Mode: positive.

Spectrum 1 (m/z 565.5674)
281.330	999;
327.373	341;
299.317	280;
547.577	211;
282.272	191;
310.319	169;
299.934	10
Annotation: The ion is C36H73N2O2+. This scan alone may not settle the call. Some main peaks are unassigned, so the spectrum may be mixed. Retention time: 22.7 min.

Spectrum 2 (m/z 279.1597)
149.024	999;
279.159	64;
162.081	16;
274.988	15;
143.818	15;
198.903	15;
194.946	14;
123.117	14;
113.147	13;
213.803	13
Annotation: Tentatively Dibutyl phthalate, CCCCOC(=O)c1ccccc1C(=O)OCCCC or a related isomer (C16H22O4, [M+H]+). Likely class: Benzene and substituted derivatives. Retention time: 21.1 min.
Structure candidates for C16H22O4 [M+H]+, most likely first: 52% Dibutyl phthalate, CCCCOC(=O)c1ccccc1C(=O)OCCCC; 7% Diisobutyl phthalate, CC(C)COC(=O)c1ccccc1C(=O)OCC(C)C; 4% Octyl hydrogen phthalate, CCCCCCCCOC(=O)c1ccccc1C(=O)O; 37% other
Peak formulas, by exact mass: 149.024 = C8H5O3+; 279.159 = C16H23O4+ (precursor)

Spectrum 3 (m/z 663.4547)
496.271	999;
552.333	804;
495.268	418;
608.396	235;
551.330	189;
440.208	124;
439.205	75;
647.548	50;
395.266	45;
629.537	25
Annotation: [M+H]+ of C42H63O4P; best candidate, uncertain: Tris(2,4-di-tert-butylphenyl)phosphate, CC(C)(C)c1ccc(OP(=O)(Oc2ccc(C(C)(C)C)cc2C(C)(C)C)Oc2ccc(C(C)(C)C)cc2C(C)(C)C)c(C(C)(C)C)c1. Retention time: 21.4 min.

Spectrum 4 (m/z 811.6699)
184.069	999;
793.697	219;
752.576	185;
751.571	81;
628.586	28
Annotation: Ion formula probably C47H92N2O6P+. Retention time: 22.0 min.

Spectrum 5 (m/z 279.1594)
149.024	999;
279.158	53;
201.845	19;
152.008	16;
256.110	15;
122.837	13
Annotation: C16H23O4+; most likely C16H22O4 as [M+H]+. No structure assigned. Likely class: Benzene and substituted derivatives. Retention time: 22.3 min.
Structure candidates for C16H22O4 [M+H]+, most likely first: 30% Dibutyl phthalate, CCCCOC(=O)c1ccccc1C(=O)OCCCC; 7% Octyl hydrogen phthalate, CCCCCCCCOC(=O)c1ccccc1C(=O)O; 6% Diisobutyl phthalate, CC(C)COC(=O)c1ccccc1C(=O)OCC(C)C; 57% other
Peak formulas, by exact mass: 149.024 = C8H5O3+; 279.158 = C16H23O4+ (precursor)

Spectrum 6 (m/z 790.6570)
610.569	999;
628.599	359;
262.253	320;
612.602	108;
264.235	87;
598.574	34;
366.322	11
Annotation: A weak lead: HexCer 42:3;O2, C48H89NO8, [M+H-H2O]+. This scan alone may not settle the call. Retention time: 22.4 min.
Peak formulas, by exact mass: 262.253 = C18H32N+; 610.569 = C42H74O2+•

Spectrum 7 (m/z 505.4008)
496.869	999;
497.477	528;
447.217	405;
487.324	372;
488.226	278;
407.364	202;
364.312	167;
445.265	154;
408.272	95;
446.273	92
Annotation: Ion formula probably C30H53N2O4+. This scan alone may not settle the call. Retention time: 22.0 min.

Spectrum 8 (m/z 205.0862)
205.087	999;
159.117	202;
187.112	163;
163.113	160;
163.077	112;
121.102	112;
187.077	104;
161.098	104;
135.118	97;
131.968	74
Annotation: C12H13O3+; most likely C12H12O3 as [M+H]+. No structure assigned. Retention time: 22.8 min.

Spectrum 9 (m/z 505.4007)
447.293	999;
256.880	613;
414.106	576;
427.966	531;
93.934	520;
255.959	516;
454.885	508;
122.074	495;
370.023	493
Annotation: Ion formula probably C30H53N2O4+. This scan alone may not settle the call. Some main peaks are unassigned, so the spectrum may be mixed. Retention time: 21.8 min.

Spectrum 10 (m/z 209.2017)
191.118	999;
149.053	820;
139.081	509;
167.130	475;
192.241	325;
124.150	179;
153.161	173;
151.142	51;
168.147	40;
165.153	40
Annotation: The ion is C13H25N2+. This scan alone may not settle the call. Retention time: 22.9 min.

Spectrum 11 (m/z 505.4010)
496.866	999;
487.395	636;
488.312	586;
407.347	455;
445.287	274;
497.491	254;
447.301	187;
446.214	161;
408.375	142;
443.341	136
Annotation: Ion formula probably C30H53N2O4+. This scan alone may not settle the call. Retention time: 22.9 min.

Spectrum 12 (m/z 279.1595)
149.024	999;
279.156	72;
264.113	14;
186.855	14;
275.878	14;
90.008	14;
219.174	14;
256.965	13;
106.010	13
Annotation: C16H23O4+; most likely C16H22O4 as [M+H]+. No structure assigned. Retention time: 21.6 min.
Structure candidates for C16H22O4 [M+H]+, most likely first: 30% Diisobutyl phthalate, CC(C)COC(=O)c1ccccc1C(=O)OCC(C)C; 8% Dibutyl phthalate, CCCCOC(=O)c1ccccc1C(=O)OCCCC; 7% Octyl hydrogen phthalate, CCCCCCCCOC(=O)c1ccccc1C(=O)O; 55% other
Peak formulas, by exact mass: 149.024 = C8H5O3+

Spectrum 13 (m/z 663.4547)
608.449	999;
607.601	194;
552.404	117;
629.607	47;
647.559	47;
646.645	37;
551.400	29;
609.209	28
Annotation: The ion is C42H64O4P+. This scan alone may not settle the call. Some main peaks are unassigned, so the spectrum may be mixed. Retention time: 21.4 min.

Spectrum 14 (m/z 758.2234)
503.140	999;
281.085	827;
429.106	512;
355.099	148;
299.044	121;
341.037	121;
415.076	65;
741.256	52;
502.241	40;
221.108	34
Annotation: Reads as siloxane background ion. This scan alone may not settle the call. Retention time: 22.6 min.

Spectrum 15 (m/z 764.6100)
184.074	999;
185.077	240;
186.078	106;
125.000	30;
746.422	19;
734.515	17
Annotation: Probably PC 34:0, C42H84NO8P, as [M+H]+. The selected precursor is its M+2 isotope peak. Retention time: 21.8 min.

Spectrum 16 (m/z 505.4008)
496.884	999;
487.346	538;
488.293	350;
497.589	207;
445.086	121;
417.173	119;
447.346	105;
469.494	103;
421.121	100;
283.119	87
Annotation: Ion formula probably C30H53N2O4+. This scan alone may not settle the call. Retention time: 22.3 min.

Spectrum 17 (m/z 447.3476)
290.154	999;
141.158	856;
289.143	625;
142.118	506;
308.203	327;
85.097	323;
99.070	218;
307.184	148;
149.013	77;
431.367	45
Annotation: Ion formula probably C28H47O4+. Some main peaks are unassigned, so the spectrum may be mixed. Retention time: 22.3 min.

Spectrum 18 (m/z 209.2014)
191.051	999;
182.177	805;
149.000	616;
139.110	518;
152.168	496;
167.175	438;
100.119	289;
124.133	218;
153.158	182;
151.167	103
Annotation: The ion is C13H25N2+. This scan alone may not settle the call. Retention time: 22.2 min.

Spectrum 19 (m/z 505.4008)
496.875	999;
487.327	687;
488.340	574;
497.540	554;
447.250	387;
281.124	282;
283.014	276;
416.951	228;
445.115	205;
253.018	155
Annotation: Ion formula probably C30H53N2O4+. This scan alone may not settle the call. Retention time: 22.6 min.

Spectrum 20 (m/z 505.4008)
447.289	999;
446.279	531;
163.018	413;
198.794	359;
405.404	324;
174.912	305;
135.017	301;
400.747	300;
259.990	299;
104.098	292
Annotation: Ion formula probably C30H53N2O4+. This scan alone may not settle the call. Some main peaks are unassigned, so the spectrum may be mixed. Retention time: 22.0 min.

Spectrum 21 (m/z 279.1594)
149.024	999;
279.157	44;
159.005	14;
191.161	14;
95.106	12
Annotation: C16H23O4+; most likely C16H22O4 as [M+H]+. No structure assigned. Likely class: Benzene and substituted derivatives. Retention time: 21.2 min.
Structure candidates for C16H22O4 [M+H]+, most likely first: 28% Octyl hydrogen phthalate, CCCCCCCCOC(=O)c1ccccc1C(=O)O; 7% Dibutyl phthalate, CCCCOC(=O)c1ccccc1C(=O)OCCCC; 6% Diisobutyl phthalate, CC(C)COC(=O)c1ccccc1C(=O)OCC(C)C; 59% other
Peak formulas, by exact mass: 149.024 = C8H5O3+; 279.157 = C16H23O4+ (precursor)

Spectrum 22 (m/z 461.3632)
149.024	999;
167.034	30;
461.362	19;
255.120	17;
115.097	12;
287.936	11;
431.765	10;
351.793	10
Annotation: C29H49O4+; most likely C29H48O4 as [M+H]+. No structure assigned. Likely class: Benzene and substituted derivatives. Retention time: 22.8 min.
Structure candidates for C29H48O4 [M+H]+, most likely first: 23% 1-O-decyl 2-O-undecyl benzene-1,2-dicarboxylate, CCCCCCCCCCCOC(=O)c1ccccc1C(=O)OCCCCCCCCCC; 11% 2-henicosoxycarbonylbenzoic acid, CCCCCCCCCCCCCCCCCCCCCOC(=O)c1ccccc1C(=O)O; 66% other
Peak formulas, by exact mass: 149.024 = C8H5O3+; 461.362 = C29H49O4+ (precursor)

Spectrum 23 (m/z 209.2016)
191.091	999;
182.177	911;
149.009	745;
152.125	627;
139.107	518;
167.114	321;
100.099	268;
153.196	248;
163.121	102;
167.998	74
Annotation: The ion is C13H25N2+. This scan alone may not settle the call. Retention time: 22.4 min.

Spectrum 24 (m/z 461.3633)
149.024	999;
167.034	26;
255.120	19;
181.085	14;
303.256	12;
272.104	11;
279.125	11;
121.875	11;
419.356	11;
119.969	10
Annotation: C29H49O4+; most likely C29H48O4 as [M+H]+. No structure assigned. Likely class: Benzene and substituted derivatives. Retention time: 22.3 min.
Structure candidates for C29H48O4 [M+H]+, most likely first: 16% 1-O-decyl 2-O-undecyl benzene-1,2-dicarboxylate, CCCCCCCCCCCOC(=O)c1ccccc1C(=O)OCCCCCCCCCC; 10% 2-henicosoxycarbonylbenzoic acid, CCCCCCCCCCCCCCCCCCCCCOC(=O)c1ccccc1C(=O)O; 3% 2-O-heptan-2-yl 1-O-tetradecyl benzene-1,2-dicarboxylate, CCCCCCCCCCCCCCOC(=O)c1ccccc1C(=O)OC(C)CCCCC; 71% other
Peak formulas, by exact mass: 149.024 = C8H5O3+

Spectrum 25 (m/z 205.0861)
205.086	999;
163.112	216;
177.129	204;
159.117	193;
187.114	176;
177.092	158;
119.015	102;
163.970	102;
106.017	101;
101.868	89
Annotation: Ion formula probably C12H13O3+. This scan alone may not settle the call. Retention time: 22.2 min.

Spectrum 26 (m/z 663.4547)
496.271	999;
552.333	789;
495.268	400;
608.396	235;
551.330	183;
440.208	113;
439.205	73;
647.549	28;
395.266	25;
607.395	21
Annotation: [M+H]+ of C42H63O4P; best candidate, uncertain: Tris(2,4-di-tert-butylphenyl)phosphate, CC(C)(C)c1ccc(OP(=O)(Oc2ccc(C(C)(C)C)cc2C(C)(C)C)Oc2ccc(C(C)(C)C)cc2C(C)(C)C)c(C(C)(C)C)c1. Retention time: 21.2 min.

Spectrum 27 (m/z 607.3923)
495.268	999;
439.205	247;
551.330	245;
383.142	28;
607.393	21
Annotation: C38H56O4P+; most likely C38H55O4P as [M+H]+. No structure assigned. Likely class: Organic phosphoric acids and derivatives. Retention time: 21.1 min.
Structure candidates for C38H55O4P [M+H]+, most likely first: 16% CC(C)(C)c1ccc(OP(=O)(Oc2ccc(C(C)(C)C)cc2C(C)(C)C)Oc2ccc(C(C)(C)C)cc2C(C)(C)C)cc1 (in silico); 4% (2-tert-butylphenyl) bis(2,4-ditert-butylphenyl) phosphate, CC(C)(C)c1ccc(OP(=O)(Oc2ccccc2C(C)(C)C)Oc2ccc(C(C)(C)C)cc2C(C)(C)C)c(C(C)(C)C)c1; 80% other
Peak formulas, by exact mass: 439.205 = C26H32O4P+; 495.268 = C30H40O4P+; 551.330 = C34H48O4P+ (C4H8 lost); 607.393 = C38H56O4P+ (precursor)

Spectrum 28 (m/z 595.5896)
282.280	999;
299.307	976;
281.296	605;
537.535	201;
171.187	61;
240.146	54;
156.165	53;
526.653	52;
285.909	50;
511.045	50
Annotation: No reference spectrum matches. Candidate ion formulas, none certain: C36H75N4O2+, score 0.42. Retention time: 21.3 min.

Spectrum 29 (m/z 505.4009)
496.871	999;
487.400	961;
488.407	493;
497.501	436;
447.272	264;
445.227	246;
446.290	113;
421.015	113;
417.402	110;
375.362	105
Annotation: Ion formula probably C30H53N2O4+. This scan alone may not settle the call. Some main peaks are unassigned, so the spectrum may be mixed. Retention time: 21.7 min.

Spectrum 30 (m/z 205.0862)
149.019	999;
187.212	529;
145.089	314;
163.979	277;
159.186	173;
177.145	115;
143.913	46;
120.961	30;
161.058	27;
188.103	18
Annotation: The ion is C12H13O3+. This scan alone may not settle the call. Some main peaks are unassigned, so the spectrum may be mixed. Retention time: 22.8 min.

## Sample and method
MS platform: LTQ Velos ETD
Method: lipidomics LC-MS/MS positive mode
Run type: pooled QC
Title: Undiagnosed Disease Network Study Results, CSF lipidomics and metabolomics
